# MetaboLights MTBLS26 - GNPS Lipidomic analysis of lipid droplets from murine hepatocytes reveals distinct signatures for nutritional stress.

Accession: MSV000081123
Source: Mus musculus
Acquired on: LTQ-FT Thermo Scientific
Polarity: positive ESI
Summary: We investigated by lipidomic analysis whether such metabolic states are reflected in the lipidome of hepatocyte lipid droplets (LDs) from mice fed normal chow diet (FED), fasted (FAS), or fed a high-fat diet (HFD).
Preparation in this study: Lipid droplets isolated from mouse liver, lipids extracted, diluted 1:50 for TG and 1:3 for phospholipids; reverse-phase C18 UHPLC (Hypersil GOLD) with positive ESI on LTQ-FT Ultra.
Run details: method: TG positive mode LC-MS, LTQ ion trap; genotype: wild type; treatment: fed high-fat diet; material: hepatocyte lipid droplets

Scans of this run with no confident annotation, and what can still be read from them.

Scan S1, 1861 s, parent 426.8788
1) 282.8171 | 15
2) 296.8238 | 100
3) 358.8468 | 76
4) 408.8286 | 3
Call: Reads as inorganic or metal-containing ion. (p = 0.65)

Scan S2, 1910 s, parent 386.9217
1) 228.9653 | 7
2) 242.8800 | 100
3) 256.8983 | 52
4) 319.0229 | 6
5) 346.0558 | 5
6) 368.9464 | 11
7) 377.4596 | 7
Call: Reads as inorganic or metal-containing ion. (p = 0.65)

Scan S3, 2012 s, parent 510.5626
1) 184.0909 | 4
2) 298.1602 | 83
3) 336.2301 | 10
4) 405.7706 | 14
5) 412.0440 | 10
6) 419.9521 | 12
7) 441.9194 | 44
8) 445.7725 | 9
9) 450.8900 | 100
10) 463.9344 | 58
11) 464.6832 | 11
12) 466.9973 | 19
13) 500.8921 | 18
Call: Reads as inorganic or metal-containing ion. (p = 0.65)

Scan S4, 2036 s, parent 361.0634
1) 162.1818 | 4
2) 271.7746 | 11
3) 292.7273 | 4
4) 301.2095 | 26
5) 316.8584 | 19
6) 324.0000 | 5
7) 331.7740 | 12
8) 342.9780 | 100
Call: Reads as inorganic or metal-containing ion. (p = 0.65)
